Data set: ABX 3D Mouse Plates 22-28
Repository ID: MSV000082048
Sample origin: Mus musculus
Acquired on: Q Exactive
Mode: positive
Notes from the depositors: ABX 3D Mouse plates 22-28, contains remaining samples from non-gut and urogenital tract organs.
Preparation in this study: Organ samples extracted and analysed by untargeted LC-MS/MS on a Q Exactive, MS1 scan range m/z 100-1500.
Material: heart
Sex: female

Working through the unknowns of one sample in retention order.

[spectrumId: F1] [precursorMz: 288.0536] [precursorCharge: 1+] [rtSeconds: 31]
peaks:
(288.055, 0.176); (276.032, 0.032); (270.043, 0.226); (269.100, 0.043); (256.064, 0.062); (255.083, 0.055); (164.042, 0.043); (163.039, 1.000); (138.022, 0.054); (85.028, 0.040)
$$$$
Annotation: Precursor loses H2O to 270.043. Tentative formulas, best first: C11H14NO6S+ (72% of fragment height); C13H11N3O3P+ (72% of fragment height). Top candidate: [M+H]+ of C11H13NO6S. Assuming C11H14NO6S+: assigned ions: 270.043 C11H12NO5S+, 163.039 C9H7O3+, 138.022 C3H8NO3S+, 85.028 C4H5O2+.

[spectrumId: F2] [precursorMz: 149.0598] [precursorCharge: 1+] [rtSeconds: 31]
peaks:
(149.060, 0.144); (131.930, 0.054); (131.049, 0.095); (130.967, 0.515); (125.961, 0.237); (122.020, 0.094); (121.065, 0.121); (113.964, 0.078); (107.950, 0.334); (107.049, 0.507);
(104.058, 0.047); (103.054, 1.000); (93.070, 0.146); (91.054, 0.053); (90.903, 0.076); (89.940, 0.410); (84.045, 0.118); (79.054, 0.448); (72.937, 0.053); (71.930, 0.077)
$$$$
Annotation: Likely formula C9H8O2 ([M+H]+, ion C9H9O2+). Estimated probability 0.87.
Peaks: m/z 149.060 precursor; m/z 131.049 C9H7O+ (H2O lost); m/z 121.065 C8H9O+ (CO lost); m/z 107.049 C7H7O+ (C2H2O lost); m/z 103.054 C8H7+ (CH2O2 lost); m/z 93.070 C7H9+ (C2O2 lost); m/z 91.054 C7H7+ (C2H2O2 lost); m/z 79.054 C6H7+ (C3H2O2 lost)

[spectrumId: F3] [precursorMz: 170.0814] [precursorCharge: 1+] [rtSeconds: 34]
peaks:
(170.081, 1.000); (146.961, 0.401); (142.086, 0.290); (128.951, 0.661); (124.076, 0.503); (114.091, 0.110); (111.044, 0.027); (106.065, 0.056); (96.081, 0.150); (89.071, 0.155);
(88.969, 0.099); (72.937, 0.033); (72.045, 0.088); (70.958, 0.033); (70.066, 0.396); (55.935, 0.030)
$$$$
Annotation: Tentative composition C8H12NO3+. Estimated probability 0.71.
Peaks: m/z 170.081 precursor; m/z 142.086 C7H12NO2+ (CO lost); m/z 124.076 C7H10NO+ (CH2O2 lost); m/z 114.091 C6H12NO+ (C2O2 lost); m/z 111.044 C6H7O2+ (C2H5NO lost); m/z 106.065 C7H8N+ (CH2O2 + H2O lost); m/z 96.081 C6H10N+ (C2H2O3 lost); m/z 72.045 C3H6NO+ (C5H6O2 lost); m/z 70.066 C4H8N+

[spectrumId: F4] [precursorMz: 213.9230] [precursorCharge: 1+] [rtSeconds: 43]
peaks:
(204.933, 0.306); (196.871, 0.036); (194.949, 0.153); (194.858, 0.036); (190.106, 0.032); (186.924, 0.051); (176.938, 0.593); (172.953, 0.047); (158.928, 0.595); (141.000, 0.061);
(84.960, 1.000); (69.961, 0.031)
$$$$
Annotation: Likely inorganic or metal-containing ion. Estimated probability 0.80.

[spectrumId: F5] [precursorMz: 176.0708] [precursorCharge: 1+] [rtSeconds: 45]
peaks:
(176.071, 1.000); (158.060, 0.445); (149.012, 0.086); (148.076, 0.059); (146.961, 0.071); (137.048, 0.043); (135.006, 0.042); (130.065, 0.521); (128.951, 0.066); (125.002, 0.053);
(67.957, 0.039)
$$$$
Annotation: Ion formula C10H10NO2+; adduct and structure open. A better scan would help confirm this. Estimated probability 0.98.
Peaks: m/z 176.071 precursor; m/z 158.060 C10H8NO+ (H2O lost); m/z 148.076 C9H10NO+ (CO lost); m/z 130.065 C9H8N+ (CH2O2 lost)

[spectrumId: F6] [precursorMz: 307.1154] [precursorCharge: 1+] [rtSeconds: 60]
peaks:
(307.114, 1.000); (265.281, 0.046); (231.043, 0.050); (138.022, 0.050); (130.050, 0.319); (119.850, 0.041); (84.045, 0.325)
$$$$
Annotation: Low-mass fragments fit 130.050 C5H8NO3+, 84.045 C4H6NO+. Possible markers: 84.045 (glutamate or glutamine fragment).

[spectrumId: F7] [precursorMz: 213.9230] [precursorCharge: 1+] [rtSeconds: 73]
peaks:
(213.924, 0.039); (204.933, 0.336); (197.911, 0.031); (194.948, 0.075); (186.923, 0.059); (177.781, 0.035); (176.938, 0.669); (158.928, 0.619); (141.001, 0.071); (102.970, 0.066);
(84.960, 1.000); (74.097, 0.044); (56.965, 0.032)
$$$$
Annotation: Likely inorganic or metal-containing ion. Estimated probability 0.80.

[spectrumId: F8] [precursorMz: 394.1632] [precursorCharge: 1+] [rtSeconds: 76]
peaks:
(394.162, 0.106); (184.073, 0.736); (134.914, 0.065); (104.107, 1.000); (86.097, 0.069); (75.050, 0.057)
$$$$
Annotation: Low-mass fragments fit 104.107 C5H14NO+, 86.097 C5H12N+. Possible markers: 104.107 (choline). Tentative formulas, best first: C23H24NO5+ (81% of fragment height).

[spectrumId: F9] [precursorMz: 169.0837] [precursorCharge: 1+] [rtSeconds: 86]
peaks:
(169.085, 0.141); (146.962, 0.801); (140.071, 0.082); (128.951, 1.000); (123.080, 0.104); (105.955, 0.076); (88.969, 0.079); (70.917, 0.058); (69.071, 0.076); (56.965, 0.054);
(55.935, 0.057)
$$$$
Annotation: Likely inorganic or metal-containing ion. Estimated probability 0.80.

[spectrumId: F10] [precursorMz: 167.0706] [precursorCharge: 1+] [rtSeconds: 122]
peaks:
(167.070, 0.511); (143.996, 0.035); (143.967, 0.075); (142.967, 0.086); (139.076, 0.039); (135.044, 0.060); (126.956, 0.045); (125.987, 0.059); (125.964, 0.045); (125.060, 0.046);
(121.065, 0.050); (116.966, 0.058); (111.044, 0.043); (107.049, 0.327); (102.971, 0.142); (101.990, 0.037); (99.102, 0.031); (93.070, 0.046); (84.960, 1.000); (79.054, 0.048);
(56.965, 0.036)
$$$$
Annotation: Likely calcium adduct ion: CaC3H15N2O3+. Estimated probability 0.61.

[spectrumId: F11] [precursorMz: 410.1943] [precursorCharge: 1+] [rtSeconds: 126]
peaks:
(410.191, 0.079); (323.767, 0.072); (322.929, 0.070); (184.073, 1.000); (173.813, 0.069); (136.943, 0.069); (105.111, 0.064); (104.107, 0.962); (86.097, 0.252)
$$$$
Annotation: A weak lead: LPC 9:1;O2, C17H34NO9P, [M+H-H2O]+. Estimated probability 0.56.
Peaks: m/z 410.191 precursor; m/z 184.073 C5H15NO4P+; m/z 104.107 C5H14NO+; m/z 86.097 C5H12N+

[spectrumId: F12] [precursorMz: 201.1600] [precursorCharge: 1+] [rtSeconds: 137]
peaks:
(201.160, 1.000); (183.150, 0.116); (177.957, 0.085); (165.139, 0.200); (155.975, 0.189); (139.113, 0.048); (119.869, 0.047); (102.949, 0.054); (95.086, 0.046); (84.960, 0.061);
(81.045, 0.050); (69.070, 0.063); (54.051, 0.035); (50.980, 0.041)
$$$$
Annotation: Tentative composition C10H21N2O2+. Estimated probability 0.66.
Peaks: m/z 201.160 precursor; m/z 183.150 C10H19N2O+ (H2O lost); m/z 165.139 C10H17N2+ (2 H2O lost); m/z 139.113 C9H15O+ (CH6N2O lost); m/z 95.086 C7H11+; m/z 81.045 C4H5N2+; m/z 69.070 C5H9+

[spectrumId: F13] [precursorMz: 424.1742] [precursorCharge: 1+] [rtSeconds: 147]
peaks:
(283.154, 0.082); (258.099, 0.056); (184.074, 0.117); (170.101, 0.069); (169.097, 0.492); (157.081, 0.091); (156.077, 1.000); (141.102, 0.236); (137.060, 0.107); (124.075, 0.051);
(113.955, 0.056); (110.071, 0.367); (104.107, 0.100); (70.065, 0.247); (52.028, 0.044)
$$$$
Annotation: Low-mass fragments fit 169.097 C8H13N2O2+, 141.102 C7H13N2O+, 110.071 C5H8N3+, 104.107 C5H14NO+, 70.065 C4H8N+. Possible markers: 110.071 (histidine immonium), 70.065 (proline immonium).

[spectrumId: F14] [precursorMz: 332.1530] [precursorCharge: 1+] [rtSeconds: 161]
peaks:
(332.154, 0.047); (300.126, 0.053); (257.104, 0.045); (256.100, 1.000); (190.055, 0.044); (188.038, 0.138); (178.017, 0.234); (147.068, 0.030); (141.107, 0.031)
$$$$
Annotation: Tentative composition C15H26NO5S+. This ion alone may not settle the call. Estimated probability 0.59.
Peaks: m/z 332.154 precursor; m/z 300.126 C14H22NO4S+ (CH4O lost); m/z 256.100 C12H18NO3S+ (C3H8O2 lost); m/z 188.038 C7H10NO3S+; m/z 178.017 C5H8NO4S+

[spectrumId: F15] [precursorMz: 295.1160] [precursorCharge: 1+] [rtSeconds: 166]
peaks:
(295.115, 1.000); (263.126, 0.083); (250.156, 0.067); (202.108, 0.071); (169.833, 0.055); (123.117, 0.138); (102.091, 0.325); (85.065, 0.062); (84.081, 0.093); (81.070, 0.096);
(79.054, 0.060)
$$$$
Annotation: Low-mass fragments fit 123.117 C9H15+, 102.091 C5H12NO+, 85.065 C5H9O+, 84.081 C5H10N+, 81.070 C6H9+, 79.054 C6H7+. Possible markers: 84.081 (lysine or pipecolate immonium).

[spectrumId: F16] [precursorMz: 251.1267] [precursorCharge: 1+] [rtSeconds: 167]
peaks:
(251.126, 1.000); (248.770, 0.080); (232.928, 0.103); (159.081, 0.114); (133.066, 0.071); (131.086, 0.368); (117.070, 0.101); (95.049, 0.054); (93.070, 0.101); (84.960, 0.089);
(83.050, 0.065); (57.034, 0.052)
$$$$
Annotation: Low-mass fragments fit 131.086 C10H11+, 117.070 C9H9+, 95.049 C6H7O+, 93.070 C7H9+, 83.050 C5H7O+, 57.034 C3H5O+. Tentative formulas, best first: C14H19O4+ (74% of fragment height).
